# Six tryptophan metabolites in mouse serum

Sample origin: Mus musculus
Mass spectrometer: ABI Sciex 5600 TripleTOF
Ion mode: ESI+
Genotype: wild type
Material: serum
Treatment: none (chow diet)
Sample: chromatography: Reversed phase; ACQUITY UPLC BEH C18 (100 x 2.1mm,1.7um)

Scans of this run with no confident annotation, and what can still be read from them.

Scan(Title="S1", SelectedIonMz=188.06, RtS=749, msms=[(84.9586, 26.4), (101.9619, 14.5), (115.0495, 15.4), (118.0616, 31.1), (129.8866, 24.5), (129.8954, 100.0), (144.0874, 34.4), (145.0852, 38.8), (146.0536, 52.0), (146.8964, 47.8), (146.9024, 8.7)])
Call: Reads as inorganic or metal-containing ion. A better scan would help confirm this.

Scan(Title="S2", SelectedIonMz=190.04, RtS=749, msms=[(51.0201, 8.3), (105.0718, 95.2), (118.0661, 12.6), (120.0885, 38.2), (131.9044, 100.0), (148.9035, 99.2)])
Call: Reads as inorganic or metal-containing ion. A better scan would help confirm this.

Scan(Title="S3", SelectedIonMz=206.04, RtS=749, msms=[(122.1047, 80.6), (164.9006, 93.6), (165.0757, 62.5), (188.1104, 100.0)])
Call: Reads as inorganic or metal-containing ion. A better scan would help confirm this.

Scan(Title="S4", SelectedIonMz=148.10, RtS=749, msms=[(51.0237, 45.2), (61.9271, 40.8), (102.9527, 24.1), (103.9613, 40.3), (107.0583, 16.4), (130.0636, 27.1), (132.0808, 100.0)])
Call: Reads as inorganic or metal-containing ion. A better scan would help confirm this.

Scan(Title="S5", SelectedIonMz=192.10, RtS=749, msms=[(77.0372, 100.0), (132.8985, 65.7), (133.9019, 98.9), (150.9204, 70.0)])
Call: Reads as inorganic or metal-containing ion. A better scan would help confirm this.

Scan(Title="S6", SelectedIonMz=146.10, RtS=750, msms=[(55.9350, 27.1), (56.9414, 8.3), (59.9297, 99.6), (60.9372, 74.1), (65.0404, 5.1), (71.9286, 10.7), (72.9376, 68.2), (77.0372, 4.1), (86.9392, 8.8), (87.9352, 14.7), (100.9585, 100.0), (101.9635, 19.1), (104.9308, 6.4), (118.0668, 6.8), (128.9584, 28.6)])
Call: Reads as inorganic or metal-containing ion.

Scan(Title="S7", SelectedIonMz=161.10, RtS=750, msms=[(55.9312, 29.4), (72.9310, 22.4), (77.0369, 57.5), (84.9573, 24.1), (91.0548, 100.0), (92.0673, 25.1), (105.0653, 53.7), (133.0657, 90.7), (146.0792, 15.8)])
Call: Reads as inorganic or metal-containing ion. A better scan would help confirm this.

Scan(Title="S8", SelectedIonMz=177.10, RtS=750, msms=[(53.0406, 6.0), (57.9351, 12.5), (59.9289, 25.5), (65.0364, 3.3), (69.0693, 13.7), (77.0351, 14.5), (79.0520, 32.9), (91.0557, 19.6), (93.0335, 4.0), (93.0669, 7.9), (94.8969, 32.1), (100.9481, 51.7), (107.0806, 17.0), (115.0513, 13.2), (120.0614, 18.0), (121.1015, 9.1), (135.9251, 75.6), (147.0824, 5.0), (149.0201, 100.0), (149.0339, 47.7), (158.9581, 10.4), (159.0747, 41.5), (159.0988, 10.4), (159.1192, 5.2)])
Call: Reads as inorganic or metal-containing ion. A better scan would help confirm this.
